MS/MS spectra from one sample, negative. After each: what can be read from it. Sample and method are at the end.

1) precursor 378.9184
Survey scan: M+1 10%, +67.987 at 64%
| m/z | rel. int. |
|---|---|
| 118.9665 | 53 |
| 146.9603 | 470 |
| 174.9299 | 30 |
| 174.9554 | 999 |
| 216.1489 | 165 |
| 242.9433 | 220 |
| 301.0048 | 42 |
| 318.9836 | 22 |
Reads as inorganic or metal-containing ion. Observed at 10.4 min. CE 40.

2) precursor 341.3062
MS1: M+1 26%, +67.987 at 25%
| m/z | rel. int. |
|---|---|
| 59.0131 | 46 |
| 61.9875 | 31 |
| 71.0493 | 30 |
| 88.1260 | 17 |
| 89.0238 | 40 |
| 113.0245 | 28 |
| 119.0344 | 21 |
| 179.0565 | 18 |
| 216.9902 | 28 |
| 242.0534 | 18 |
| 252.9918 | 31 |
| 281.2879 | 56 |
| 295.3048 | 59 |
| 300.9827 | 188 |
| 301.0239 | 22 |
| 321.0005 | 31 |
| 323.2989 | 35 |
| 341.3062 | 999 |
No formula scored well. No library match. Observed at 10.4 min. CE 40.

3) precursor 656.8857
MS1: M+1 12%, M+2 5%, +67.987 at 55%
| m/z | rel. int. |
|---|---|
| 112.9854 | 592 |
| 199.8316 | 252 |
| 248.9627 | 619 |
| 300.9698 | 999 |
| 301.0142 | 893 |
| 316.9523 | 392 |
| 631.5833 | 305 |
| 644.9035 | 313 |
Reads as inorganic or metal-containing ion. Observed at 10.4 min. CE 40.

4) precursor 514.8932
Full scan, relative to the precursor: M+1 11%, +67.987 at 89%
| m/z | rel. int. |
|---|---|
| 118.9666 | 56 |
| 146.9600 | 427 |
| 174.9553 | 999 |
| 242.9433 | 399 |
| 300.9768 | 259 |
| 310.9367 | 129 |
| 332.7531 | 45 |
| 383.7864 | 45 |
Reads as inorganic or metal-containing ion. A better scan would help confirm this. Observed at 10.4 min. CE 40.

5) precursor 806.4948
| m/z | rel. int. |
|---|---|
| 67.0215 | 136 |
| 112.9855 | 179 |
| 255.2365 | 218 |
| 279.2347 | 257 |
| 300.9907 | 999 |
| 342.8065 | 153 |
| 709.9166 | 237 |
Ion formula probably C42H74NNaO10P-. This ion alone may not settle the call. The spectrum may be mixed. Observed at 10.4 min. CE 40.

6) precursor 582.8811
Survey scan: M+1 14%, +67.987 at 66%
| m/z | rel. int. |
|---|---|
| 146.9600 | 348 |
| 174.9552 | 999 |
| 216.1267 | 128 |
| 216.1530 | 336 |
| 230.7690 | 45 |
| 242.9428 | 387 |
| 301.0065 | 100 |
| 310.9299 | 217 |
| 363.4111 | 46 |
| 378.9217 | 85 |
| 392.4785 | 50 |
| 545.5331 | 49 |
Reads as inorganic or metal-containing ion. Observed at 10.4 min. CE 40.

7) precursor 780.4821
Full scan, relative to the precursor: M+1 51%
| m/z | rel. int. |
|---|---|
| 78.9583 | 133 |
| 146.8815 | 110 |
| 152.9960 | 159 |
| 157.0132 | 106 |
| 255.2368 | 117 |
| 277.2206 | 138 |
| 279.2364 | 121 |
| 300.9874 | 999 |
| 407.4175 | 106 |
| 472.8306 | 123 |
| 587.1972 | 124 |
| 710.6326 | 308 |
C42H71NO10P-; most likely C42H72NO10P as [M-H]-. No structure assigned. Observed at 10.4 min. CE 40.

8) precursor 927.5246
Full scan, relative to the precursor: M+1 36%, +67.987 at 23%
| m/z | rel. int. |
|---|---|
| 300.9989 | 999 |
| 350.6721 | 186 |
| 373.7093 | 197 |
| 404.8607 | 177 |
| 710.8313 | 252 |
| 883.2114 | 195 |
Ion formula probably C48H80O15P-. A better scan would help confirm this. Much of the strong signal is not assigned to this ion. Observed at 10.4 min. CE 40.

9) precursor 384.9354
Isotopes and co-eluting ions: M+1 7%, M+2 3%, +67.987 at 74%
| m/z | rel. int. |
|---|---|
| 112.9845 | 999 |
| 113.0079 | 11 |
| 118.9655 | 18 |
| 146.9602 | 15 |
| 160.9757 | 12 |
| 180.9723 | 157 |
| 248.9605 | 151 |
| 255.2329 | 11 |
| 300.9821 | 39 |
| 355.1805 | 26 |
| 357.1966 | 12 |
Probably not a sample metabolite as such: salt cluster ion, C6O6F9Na2-. Observed at 10.4 min. CE 40.

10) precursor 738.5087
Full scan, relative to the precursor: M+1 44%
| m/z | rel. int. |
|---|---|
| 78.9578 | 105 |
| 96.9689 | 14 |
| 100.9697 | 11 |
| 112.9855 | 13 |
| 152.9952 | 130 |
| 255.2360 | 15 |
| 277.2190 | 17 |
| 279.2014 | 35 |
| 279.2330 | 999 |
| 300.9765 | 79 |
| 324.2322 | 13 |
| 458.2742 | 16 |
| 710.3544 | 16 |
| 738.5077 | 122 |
Ion formula probably C41H73NO8P-. A better scan would help confirm this. Observed at 10.4 min. CE 40.

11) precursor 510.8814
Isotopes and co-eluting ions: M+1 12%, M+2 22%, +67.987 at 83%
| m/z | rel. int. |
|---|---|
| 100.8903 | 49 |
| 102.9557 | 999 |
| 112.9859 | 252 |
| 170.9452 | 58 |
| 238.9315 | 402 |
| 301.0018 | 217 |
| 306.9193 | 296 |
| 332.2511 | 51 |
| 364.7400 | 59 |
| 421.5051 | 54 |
Reads as inorganic or metal-containing ion. Observed at 10.4 min. CE 40.

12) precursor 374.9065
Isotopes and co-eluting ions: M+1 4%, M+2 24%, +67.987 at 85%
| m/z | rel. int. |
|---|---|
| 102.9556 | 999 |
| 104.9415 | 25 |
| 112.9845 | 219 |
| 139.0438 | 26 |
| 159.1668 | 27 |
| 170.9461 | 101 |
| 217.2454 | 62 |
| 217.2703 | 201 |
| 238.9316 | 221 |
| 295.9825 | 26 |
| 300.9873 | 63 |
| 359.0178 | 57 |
Probably not a sample metabolite as such: salt cluster ion, C5H5O10ClNa5-. A better scan would help confirm this. Observed at 10.5 min. CE 40.

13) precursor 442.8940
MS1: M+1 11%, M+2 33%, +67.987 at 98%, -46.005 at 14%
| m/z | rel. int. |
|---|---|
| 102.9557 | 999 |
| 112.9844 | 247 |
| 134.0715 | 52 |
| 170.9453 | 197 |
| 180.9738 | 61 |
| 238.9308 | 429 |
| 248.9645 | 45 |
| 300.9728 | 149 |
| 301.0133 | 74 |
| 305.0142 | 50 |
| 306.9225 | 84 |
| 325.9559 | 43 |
Reads as inorganic or metal-containing ion. Observed at 10.5 min. CE 40.

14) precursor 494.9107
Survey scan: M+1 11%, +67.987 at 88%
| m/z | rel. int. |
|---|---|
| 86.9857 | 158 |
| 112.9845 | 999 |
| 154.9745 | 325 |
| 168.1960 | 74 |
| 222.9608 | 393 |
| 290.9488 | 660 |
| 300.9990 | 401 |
Reads as inorganic or metal-containing ion. Observed at 10.5 min. CE 40.

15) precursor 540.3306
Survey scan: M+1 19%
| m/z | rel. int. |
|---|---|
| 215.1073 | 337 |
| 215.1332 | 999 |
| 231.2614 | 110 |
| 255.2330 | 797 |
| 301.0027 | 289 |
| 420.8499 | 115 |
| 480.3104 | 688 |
Composition C25H51NO9P-; not identified further. Observed at 10.5 min. CE 40.

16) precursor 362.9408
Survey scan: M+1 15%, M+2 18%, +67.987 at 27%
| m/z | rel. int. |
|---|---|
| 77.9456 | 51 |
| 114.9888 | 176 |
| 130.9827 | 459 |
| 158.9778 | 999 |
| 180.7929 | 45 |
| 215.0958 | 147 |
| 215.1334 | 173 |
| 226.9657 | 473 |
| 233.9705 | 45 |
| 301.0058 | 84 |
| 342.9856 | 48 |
Reads as inorganic or metal-containing ion. Observed at 10.5 min. CE 40.

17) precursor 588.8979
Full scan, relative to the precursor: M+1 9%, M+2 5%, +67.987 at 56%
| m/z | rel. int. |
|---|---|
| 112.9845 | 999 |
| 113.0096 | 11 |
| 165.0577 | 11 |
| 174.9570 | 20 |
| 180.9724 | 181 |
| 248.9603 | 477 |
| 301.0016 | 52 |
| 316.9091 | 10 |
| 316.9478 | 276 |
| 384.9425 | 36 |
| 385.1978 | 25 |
Reads as inorganic or metal-containing ion. Observed at 10.5 min. CE 40.

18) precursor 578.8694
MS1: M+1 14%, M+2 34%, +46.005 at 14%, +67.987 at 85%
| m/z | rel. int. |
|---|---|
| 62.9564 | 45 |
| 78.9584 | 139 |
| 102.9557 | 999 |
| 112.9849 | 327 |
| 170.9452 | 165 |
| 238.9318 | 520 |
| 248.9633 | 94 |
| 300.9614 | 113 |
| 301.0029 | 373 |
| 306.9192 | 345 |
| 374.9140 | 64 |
Reads as inorganic or metal-containing ion. Observed at 10.5 min. CE 40.

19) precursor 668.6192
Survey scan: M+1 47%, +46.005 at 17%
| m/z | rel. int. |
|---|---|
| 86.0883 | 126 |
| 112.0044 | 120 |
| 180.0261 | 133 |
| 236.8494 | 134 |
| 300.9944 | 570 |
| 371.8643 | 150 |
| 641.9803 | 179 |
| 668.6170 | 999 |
Ion formula probably C41H82NO5-. A better scan would help confirm this. Much of the strong signal is not assigned to this ion. Observed at 10.5 min. CE 40.

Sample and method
Organism or sample type: Triticum aestivum
MS platform: Thermo Q Exactive HF-X Orbitrap
Sample: strain: Zhengmai 7698; method: negative polarity, C18; material: grain; extract: 80% methanol; sample source: wheat grains; cultivar: ZM7698
Project: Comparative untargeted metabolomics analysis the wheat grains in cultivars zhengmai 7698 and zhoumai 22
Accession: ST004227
